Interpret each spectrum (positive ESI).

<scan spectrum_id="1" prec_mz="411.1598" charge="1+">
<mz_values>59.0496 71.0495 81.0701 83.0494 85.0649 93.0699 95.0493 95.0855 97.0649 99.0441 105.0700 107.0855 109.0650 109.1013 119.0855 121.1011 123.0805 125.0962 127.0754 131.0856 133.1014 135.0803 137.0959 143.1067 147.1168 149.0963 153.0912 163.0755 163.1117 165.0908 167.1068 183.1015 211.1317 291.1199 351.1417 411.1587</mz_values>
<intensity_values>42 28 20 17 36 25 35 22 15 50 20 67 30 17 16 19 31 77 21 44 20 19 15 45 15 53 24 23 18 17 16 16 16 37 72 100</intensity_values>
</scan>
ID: Small ions: 147.1168 C11H15+, 133.1014 C10H13+, 131.0856 C10H11+, 121.1011 C9H13+, 119.0855 C9H11+, 109.1013 C8H13+, 107.0855 C8H11+, 105.0700 C8H9+, 95.0855 C7H11+, 93.0699 C7H9+, 81.0701 C6H9+, 59.0496 C3H7O+. Ranked ion formulas (unconfirmed): C15H27N2O11+ (score 0.17, explains 100%). Observed at 2.9 min.

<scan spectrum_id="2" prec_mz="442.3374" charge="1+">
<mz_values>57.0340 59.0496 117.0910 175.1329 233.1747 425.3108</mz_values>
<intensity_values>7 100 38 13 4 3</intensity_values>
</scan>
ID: [M+NH4]+ of C21H44O8, probably PPG (7), CC(O)COC(C)COC(C)COC(C)COC(C)COC(C)COC(C)CO. Observed at 2.9 min.
Possible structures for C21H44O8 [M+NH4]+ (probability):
- PPG (7), CC(O)COC(C)COC(C)COC(C)COC(C)COC(C)COC(C)CO, p=86%
- CC(O)COCC(C)OCC(C)OCC(C)OCC(C)OCC(C)OCC(C)O, p=3%
- something else, p=11%
Annotated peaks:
- 233.1747 C12H25O4+
- 175.1329 C9H19O3+
- 117.0910 C6H13O2+
- 59.0496 C3H7O+
- 57.0340 C3H5O+

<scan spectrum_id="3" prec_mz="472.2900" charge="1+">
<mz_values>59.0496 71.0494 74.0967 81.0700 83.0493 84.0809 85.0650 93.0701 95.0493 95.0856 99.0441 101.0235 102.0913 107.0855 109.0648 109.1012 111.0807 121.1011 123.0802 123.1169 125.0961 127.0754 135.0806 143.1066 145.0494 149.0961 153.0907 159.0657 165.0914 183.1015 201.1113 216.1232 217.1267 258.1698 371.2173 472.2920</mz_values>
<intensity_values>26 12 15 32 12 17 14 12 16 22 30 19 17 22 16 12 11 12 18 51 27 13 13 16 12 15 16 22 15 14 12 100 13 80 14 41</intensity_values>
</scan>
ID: Ion formula probably C24H42NO8+. Observed at 2.9 min.
Annotated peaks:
- 472.2920 C24H42NO8+ precursor
- 258.1698 C13H24NO4+
- 216.1232 C10H18NO4+
- 201.1113 C10H17O4+
- 183.1015 C10H15O3+
- 165.0914 C10H13O2+
- 159.0657 C7H11O4+
- 153.0907 C9H13O2+
- 149.0961 C10H13O+
- 145.0494 C6H9O4+
- 143.1066 C8H15O2+
- 135.0806 C9H11O+
- 127.0754 C7H11O2+
- 125.0961 C8H13O+
- 123.1169 C9H15+
- 123.0802 C8H11O+
- 121.1011 C9H13+
- 111.0807 C7H11O+
- 109.1012 C8H13+
- 109.0648 C7H9O+
- 107.0855 C8H11+
- 102.0913 C5H12NO+
- 101.0235 C4H5O3+
- 99.0441 C5H7O2+
- 95.0856 C7H11+
- 95.0493 C6H7O+
- 93.0701 C7H9+
- 85.0650 C5H9O+
- 84.0809 C5H10N+
- 83.0493 C5H7O+
- 81.0700 C6H9+
- 74.0967 C4H12N+
- 71.0494 C4H7O+
- 59.0496 C3H7O+

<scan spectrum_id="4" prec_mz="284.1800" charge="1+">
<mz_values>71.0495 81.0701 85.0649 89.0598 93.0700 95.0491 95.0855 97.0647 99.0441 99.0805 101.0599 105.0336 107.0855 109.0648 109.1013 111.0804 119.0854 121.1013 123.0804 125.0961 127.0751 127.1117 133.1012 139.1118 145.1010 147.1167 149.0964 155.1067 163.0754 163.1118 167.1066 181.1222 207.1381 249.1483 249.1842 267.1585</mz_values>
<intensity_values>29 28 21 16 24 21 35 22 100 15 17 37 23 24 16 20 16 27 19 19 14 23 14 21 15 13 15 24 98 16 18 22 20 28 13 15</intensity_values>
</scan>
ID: Small ions: 147.1167 C11H15+, 133.1012 C10H13+, 121.1013 C9H13+, 119.0854 C9H11+, 109.1013 C8H13+, 107.0855 C8H11+, 95.0855 C7H11+, 93.0700 C7H9+, 89.0598 C4H9O2+, 81.0701 C6H9+. Observed at 2.9 min.

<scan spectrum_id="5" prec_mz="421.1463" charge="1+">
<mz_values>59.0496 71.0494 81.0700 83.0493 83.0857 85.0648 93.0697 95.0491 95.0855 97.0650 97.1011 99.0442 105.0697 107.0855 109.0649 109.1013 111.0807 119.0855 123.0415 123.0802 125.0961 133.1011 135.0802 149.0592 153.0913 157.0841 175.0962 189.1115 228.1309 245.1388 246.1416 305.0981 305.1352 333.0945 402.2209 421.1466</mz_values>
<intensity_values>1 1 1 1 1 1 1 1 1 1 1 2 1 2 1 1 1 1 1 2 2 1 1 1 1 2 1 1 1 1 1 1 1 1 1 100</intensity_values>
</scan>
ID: Ion formula probably C19H26NaO9+. This ion alone may not settle the call. Observed at 2.9 min.
Annotated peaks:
- 421.1466 C19H26NaO9+ precursor
- 305.1352 C15H22NaO5+ (C4H4O4 lost)
- 305.0981 C14H18NaO6+ (C5H8O3 lost)
- 245.1388 C12H21O5+ (C7H5NaO4 lost)
- 189.1115 C9H17O4+
- 175.0962 C8H15O4+
- 157.0841 C6H14NaO3+
- 153.0913 C9H13O2+
- 149.0592 C9H9O2+
- 135.0802 C9H11O+
- 133.1011 C10H13+
- 125.0961 C8H13O+
- 123.0802 C8H11O+
- 123.0415 C5H8NaO2+
- 119.0855 C9H11+
- 111.0807 C7H11O+
- 109.1013 C8H13+
- 109.0649 C7H9O+
- 107.0855 C8H11+
- 105.0697 C8H9+
- 99.0442 C5H7O2+
- 97.1011 C7H13+
- 97.0650 C6H9O+
- 95.0855 C7H11+
- 95.0491 C6H7O+
- 93.0697 C7H9+
- 85.0648 C5H9O+
- 83.0857 C6H11+
- 83.0493 C5H7O+
- 81.0700 C6H9+
- 71.0494 C4H7O+
- 59.0496 C3H7O+

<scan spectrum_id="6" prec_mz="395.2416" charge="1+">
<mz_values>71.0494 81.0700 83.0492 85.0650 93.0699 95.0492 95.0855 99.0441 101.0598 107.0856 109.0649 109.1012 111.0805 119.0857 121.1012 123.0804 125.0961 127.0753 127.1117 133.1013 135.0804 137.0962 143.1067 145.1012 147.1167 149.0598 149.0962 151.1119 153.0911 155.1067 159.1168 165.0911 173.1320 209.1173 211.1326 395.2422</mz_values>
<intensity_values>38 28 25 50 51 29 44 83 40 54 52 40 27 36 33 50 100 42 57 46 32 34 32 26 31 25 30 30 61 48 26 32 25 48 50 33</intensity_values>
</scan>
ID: Ion formula probably C22H35O6+. Observed at 2.9 min.
Possible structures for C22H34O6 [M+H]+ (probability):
- CC1(C)OC2(CCC(C)(C3CCC(C4(C)CCC(=O)O4)O3)O2)C2(C)CCC1O2, p=23%
- something else, p=77%
Annotated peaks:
- 395.2422 C22H35O6+ precursor
- 211.1326 C12H19O3+ (C10H16O3 lost)
- 209.1173 C12H17O3+ (C10H18O3 lost)
- 173.1320 C13H17+
- 165.0911 C10H13O2+
- 159.1168 C12H15+
- 155.1067 C9H15O2+
- 153.0911 C9H13O2+
- 151.1119 C10H15O+
- 149.0962 C10H13O+
- 149.0598 C9H9O2+
- 147.1167 C11H15+
- 145.1012 C11H13+
- 143.1067 C8H15O2+
- 137.0962 C9H13O+
- 135.0804 C9H11O+
- 133.1013 C10H13+
- 127.1117 C8H15O+
- 127.0753 C7H11O2+
- 125.0961 C8H13O+
- 123.0804 C8H11O+
- 121.1012 C9H13+
- 119.0857 C9H11+
- 111.0805 C7H11O+
- 109.1012 C8H13+
- 109.0649 C7H9O+
- 107.0856 C8H11+
- 101.0598 C5H9O2+
- 99.0441 C5H7O2+
- 95.0855 C7H11+
- 95.0492 C6H7O+
- 93.0699 C7H9+
- 85.0650 C5H9O+
- 83.0492 C5H7O+
- 81.0700 C6H9+
- 71.0494 C4H7O+

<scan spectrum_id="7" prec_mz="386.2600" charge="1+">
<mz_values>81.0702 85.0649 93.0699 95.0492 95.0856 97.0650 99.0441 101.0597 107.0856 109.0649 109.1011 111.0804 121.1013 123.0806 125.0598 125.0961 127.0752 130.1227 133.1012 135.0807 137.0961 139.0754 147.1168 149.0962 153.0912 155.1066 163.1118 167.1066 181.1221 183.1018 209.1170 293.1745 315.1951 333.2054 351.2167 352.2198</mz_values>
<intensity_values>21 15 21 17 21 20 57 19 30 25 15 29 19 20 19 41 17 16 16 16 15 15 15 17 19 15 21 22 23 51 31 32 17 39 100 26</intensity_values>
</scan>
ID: Small ions: 147.1168 C11H15+, 133.1012 C10H13+, 121.1013 C9H13+, 109.1011 C8H13+, 107.0856 C8H11+, 95.0856 C7H11+, 93.0699 C7H9+, 81.0702 C6H9+. Observed at 2.9 min.

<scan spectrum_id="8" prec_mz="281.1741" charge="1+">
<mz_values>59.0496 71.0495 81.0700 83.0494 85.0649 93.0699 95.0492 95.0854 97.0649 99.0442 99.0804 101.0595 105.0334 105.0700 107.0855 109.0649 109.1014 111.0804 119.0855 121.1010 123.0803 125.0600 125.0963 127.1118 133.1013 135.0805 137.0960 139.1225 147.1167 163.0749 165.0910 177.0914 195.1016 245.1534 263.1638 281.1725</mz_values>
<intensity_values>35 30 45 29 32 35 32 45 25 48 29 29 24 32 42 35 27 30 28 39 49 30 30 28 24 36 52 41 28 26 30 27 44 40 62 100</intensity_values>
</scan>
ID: The ion is C16H25O4+. A better scan would help confirm this. Observed at 2.9 min.
Annotated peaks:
- 281.1725 C16H25O4+ precursor
- 263.1638 C16H23O3+ (H2O lost)
- 245.1534 C16H21O2+ (2 H2O lost)
- 195.1016 C11H15O3+ (C5H10O lost)
- 177.0914 C11H13O2+ (C5H12O2 lost)
- 165.0910 C10H13O2+ (C6H12O2 lost)
- 163.0749 C10H11O2+ (C6H14O2 lost)
- 147.1167 C11H15+ (C5H10O4 lost)
- 137.0960 C9H13O+ (C7H12O3 lost)
- 135.0805 C9H11O+ (C7H14O3 lost)
- 133.1013 C10H13+ (C6H12O4 lost)
- 127.1118 C8H15O+ (C8H10O3 lost)
- 125.0963 C8H13O+ (C8H12O3 lost)
- 125.0600 C7H9O2+ (C9H16O2 lost)
- 123.0803 C8H11O+ (C8H14O3 lost)
- 121.1010 C9H13+ (C7H12O4 lost)
- 119.0855 C9H11+ (C7H14O4 lost)
- 111.0804 C7H11O+ (C9H14O3 lost)
- 109.1014 C8H13+ (C8H12O4 lost)
- 109.0649 C7H9O+ (C9H16O3 lost)
- 107.0855 C8H11+ (C8H14O4 lost)
- 105.0700 C8H9+ (C8H16O4 lost)
- 105.0334 C7H5O+ (C9H20O3 lost)
- 101.0595 C5H9O2+ (C11H16O2 lost)
- 99.0804 C6H11O+ (C10H14O3 lost)
- 99.0442 C5H7O2+ (C11H18O2 lost)
- 97.0649 C6H9O+ (C10H16O3 lost)
- 95.0854 C7H11+ (C9H14O4 lost)
- 95.0492 C6H7O+ (C10H18O3 lost)
- 93.0699 C7H9+ (C9H16O4 lost)
- 85.0649 C5H9O+ (C11H16O3 lost)
- 83.0494 C5H7O+ (C11H18O3 lost)
- 81.0700 C6H9+
- 71.0495 C4H7O+
- 59.0496 C3H7O+

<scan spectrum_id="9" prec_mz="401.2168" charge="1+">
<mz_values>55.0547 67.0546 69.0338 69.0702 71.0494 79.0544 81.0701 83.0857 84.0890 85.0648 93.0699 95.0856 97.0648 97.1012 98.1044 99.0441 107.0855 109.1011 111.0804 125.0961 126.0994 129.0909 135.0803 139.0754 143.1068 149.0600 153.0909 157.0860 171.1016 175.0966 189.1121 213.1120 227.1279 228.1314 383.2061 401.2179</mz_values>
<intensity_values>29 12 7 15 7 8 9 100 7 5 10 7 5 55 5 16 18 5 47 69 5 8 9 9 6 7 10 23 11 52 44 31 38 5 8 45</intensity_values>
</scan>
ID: Ion formula probably C20H33O8+. Observed at 2.9 min.
Annotated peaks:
- 401.2179 C20H33O8+ precursor
- 383.2061 C20H31O7+ (H2O lost)
- 227.1279 C12H19O4+ (C8H14O4 lost)
- 213.1120 C11H17O4+ (C9H16O4 lost)
- 189.1121 C9H17O4+
- 175.0966 C8H15O4+
- 171.1016 C9H15O3+
- 157.0860 C8H13O3+
- 153.0909 C9H13O2+
- 149.0600 C9H9O2+
- 143.1068 C8H15O2+
- 139.0754 C8H11O2+
- 135.0803 C9H11O+
- 129.0909 C7H13O2+
- 125.0961 C8H13O+
- 111.0804 C7H11O+
- 109.1011 C8H13+
- 107.0855 C8H11+
- 99.0441 C5H7O2+
- 97.1012 C7H13+
- 97.0648 C6H9O+
- 95.0856 C7H11+
- 93.0699 C7H9+
- 85.0648 C5H9O+
- 83.0857 C6H11+
- 81.0701 C6H9+
- 79.0544 C6H7+
- 71.0494 C4H7O+
- 69.0702 C5H9+
- 69.0338 C4H5O+
- 67.0546 C5H7+
- 55.0547 C4H7+

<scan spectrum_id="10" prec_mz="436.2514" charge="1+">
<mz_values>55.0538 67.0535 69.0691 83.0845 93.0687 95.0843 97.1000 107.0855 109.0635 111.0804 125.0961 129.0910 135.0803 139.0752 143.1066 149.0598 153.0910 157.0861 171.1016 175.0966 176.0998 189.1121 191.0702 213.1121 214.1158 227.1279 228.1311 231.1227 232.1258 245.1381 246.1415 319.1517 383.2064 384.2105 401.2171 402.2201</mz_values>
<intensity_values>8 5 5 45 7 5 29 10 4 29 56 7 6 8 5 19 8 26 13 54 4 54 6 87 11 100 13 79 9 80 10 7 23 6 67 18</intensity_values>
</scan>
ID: Ion formula probably C20H38NO9+. Observed at 2.9 min.
Annotated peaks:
- 401.2171 C20H33O8+ (H2O + NH3 lost)
- 383.2064 C20H31O7+ (2 H2O + NH3 lost)
- 319.1517 C18H23O5+ (C2H15NO4 lost)
- 245.1381 C12H21O5+ (C8H17NO4 lost)
- 231.1227 C11H19O5+
- 227.1279 C12H19O4+
- 213.1121 C11H17O4+
- 191.0702 C11H11O3+
- 189.1121 C9H17O4+
- 175.0966 C8H15O4+
- 171.1016 C9H15O3+
- 157.0861 C8H13O3+
- 153.0910 C9H13O2+
- 149.0598 C9H9O2+
- 143.1066 C8H15O2+
- 139.0752 C8H11O2+
- 135.0803 C9H11O+
- 129.0910 C7H13O2+
- 125.0961 C8H13O+
- 111.0804 C7H11O+
- 107.0855 C8H11+
- 95.0843 C7H11+
- 93.0687 C7H9+
- 83.0845 C6H11+
- 69.0691 C5H9+
- 67.0535 C5H7+
- 55.0538 C4H7+

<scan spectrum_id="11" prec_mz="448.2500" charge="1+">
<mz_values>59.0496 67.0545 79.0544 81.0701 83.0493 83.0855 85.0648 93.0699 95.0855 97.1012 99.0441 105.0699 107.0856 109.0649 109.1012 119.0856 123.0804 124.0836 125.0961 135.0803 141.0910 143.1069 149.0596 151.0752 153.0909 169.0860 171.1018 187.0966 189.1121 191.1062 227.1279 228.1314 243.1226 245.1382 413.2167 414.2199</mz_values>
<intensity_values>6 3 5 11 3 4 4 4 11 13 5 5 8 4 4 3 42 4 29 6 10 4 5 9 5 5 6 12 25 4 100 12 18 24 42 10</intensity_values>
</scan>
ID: Ion formula probably C21H38NO9+. Observed at 2.9 min.
Annotated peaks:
- 413.2167 C21H33O8+ (H2O + NH3 lost)
- 245.1382 C12H21O5+
- 243.1226 C12H19O5+
- 227.1279 C12H19O4+
- 191.1062 C12H15O2+
- 189.1121 C9H17O4+
- 187.0966 C9H15O4+
- 171.1018 C9H15O3+
- 169.0860 C9H13O3+
- 153.0909 C9H13O2+
- 151.0752 C9H11O2+
- 149.0596 C9H9O2+
- 143.1069 C8H15O2+
- 141.0910 C8H13O2+
- 135.0803 C9H11O+
- 125.0961 C8H13O+
- 123.0804 C8H11O+
- 107.0856 C8H11+
- 105.0699 C8H9+
- 99.0441 C5H7O2+
- 97.1012 C7H13+
- 95.0855 C7H11+
- 83.0855 C6H11+
- 81.0701 C6H9+
- 79.0544 C6H7+
- 59.0496 C3H7O+

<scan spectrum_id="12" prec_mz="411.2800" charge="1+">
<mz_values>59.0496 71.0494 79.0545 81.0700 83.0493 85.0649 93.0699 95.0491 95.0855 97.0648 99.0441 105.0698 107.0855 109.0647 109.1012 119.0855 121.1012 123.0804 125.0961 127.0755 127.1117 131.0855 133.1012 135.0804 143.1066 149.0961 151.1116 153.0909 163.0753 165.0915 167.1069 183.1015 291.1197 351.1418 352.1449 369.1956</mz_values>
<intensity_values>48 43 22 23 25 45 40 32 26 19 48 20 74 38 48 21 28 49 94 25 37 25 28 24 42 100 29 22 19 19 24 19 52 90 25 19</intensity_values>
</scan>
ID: Small ions: 133.1012 C10H13+, 131.0855 C10H11+, 121.1012 C9H13+, 119.0855 C9H11+, 109.1012 C8H13+, 107.0855 C8H11+, 105.0698 C8H9+, 95.0855 C7H11+, 93.0699 C7H9+, 81.0700 C6H9+, 79.0545 C6H7+, 59.0496 C3H7O+. Observed at 2.9 min.

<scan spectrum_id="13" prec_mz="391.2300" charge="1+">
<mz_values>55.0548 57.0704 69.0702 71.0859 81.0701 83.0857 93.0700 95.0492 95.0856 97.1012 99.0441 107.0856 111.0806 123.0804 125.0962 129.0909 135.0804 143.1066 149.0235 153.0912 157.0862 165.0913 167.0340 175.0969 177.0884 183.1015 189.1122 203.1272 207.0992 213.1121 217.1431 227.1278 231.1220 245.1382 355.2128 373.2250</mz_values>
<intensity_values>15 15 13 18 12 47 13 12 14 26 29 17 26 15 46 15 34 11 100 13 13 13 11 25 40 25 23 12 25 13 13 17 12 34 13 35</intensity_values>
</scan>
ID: Ion formula probably C19H35O8+. Observed at 2.8 min.
Annotated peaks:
- 373.2250 C19H33O7+ (H2O lost)
- 355.2128 C19H31O6+ (2 H2O lost)
- 245.1382 C12H21O5+ (C7H14O3 lost)
- 231.1220 C11H19O5+ (C8H16O3 lost)
- 227.1278 C12H19O4+ (C7H16O4 lost)
- 217.1431 C11H21O4+ (C8H14O4 lost)
- 213.1121 C11H17O4+ (C8H18O4 lost)
- 203.1272 C10H19O4+ (C9H16O4 lost)
- 189.1122 C9H17O4+
- 183.1015 C10H15O3+
- 175.0969 C8H15O4+
- 167.0340 C8H7O4+
- 165.0913 C10H13O2+
- 157.0862 C8H13O3+
- 153.0912 C9H13O2+
- 149.0235 C8H5O3+
- 143.1066 C8H15O2+
- 135.0804 C9H11O+
- 129.0909 C7H13O2+
- 125.0962 C8H13O+
- 123.0804 C8H11O+
- 111.0806 C7H11O+
- 107.0856 C8H11+
- 99.0441 C5H7O2+
- 97.1012 C7H13+
- 95.0856 C7H11+
- 95.0492 C6H7O+
- 93.0700 C7H9+
- 83.0857 C6H11+
- 81.0701 C6H9+
- 71.0859 C5H11+
- 69.0702 C5H9+
- 57.0704 C4H9+
- 55.0548 C4H7+

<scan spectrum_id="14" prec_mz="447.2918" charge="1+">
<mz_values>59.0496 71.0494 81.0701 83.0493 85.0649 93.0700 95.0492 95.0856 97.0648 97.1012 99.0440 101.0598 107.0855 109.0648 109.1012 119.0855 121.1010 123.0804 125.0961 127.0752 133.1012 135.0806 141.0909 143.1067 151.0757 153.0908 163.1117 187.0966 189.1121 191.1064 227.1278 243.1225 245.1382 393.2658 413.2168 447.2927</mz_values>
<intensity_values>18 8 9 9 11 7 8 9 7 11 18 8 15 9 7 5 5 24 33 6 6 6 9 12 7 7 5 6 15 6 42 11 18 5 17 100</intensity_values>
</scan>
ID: [M+Na]+ of C21H44O8; best candidate, uncertain: PPG (7), CC(O)COC(C)COC(C)COC(C)COC(C)COC(C)COC(C)CO. This ion alone may not settle the call. Observed at 2.9 min.
Annotated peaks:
- 447.2927 C21H44NaO8+ precursor
- 245.1382 C12H21O5+
- 243.1225 C12H19O5+
- 227.1278 C12H19O4+
- 191.1064 C12H15O2+
- 189.1121 C9H17O4+
- 187.0966 C9H15O4+
- 163.1117 C11H15O+
- 153.0908 C9H13O2+
- 151.0757 C9H11O2+
- 143.1067 C8H15O2+
- 141.0909 C8H13O2+
- 135.0806 C9H11O+
- 133.1012 C10H13+
- 127.0752 C7H11O2+
- 125.0961 C8H13O+
- 123.0804 C8H11O+
- 121.1010 C9H13+
- 119.0855 C9H11+
- 109.1012 C8H13+
- 109.0648 C7H9O+
- 107.0855 C8H11+
- 101.0598 C5H9O2+
- 99.0440 C5H7O2+
- 97.1012 C7H13+
- 97.0648 C6H9O+
- 95.0856 C7H11+
- 95.0492 C6H7O+
- 93.0700 C7H9+
- 85.0649 C5H9O+
- 83.0493 C5H7O+
- 81.0701 C6H9+
- 71.0494 C4H7O+
- 59.0496 C3H7O+

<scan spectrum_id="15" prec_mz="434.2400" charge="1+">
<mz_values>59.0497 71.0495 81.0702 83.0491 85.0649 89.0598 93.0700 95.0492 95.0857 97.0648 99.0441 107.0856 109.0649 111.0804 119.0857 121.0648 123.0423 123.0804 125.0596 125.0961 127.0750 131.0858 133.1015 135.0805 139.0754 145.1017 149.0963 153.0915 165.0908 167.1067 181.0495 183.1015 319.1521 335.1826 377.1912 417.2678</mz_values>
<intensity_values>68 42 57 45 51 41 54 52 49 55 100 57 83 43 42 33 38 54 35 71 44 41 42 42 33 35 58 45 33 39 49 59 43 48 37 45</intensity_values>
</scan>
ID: Ion formula probably C20H36NO9+. A better scan would help confirm this. Observed at 2.9 min.
Annotated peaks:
- 319.1521 C18H23O5+ (C2H13NO4 lost)
- 183.1015 C10H15O3+
- 181.0495 C9H9O4+
- 167.1067 C10H15O2+
- 165.0908 C10H13O2+
- 153.0915 C9H13O2+
- 149.0963 C10H13O+
- 145.1017 C11H13+
- 139.0754 C8H11O2+
- 135.0805 C9H11O+
- 133.1015 C10H13+
- 131.0858 C10H11+
- 127.0750 C7H11O2+
- 125.0961 C8H13O+
- 125.0596 C7H9O2+
- 123.0804 C8H11O+
- 121.0648 C8H9O+
- 119.0857 C9H11+
- 111.0804 C7H11O+
- 109.0649 C7H9O+
- 107.0856 C8H11+
- 99.0441 C5H7O2+
- 97.0648 C6H9O+
- 95.0857 C7H11+
- 95.0492 C6H7O+
- 93.0700 C7H9+
- 89.0598 C4H9O2+
- 85.0649 C5H9O+
- 83.0491 C5H7O+
- 81.0702 C6H9+
- 71.0495 C4H7O+
- 59.0497 C3H7O+

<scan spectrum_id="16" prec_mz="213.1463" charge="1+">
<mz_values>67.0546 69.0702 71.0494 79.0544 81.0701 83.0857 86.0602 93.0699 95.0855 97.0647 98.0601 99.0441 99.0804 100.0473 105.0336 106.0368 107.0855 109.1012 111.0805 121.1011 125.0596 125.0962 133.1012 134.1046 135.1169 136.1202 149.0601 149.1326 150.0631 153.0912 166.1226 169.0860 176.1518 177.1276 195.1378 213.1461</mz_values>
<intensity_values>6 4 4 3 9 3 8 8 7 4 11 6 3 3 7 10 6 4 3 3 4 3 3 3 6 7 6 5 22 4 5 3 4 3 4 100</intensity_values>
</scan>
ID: The ion is C10H22NaO3+. This ion alone may not settle the call. Observed at 2.8 min.

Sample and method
Species: Homo sapiens
Acquired on: Q Exactive
Run details: time: day 6; method: C18 reverse phase, positive ESI, Q Exactive; extract: ethanol-water (9:1); material: oral cavity swab
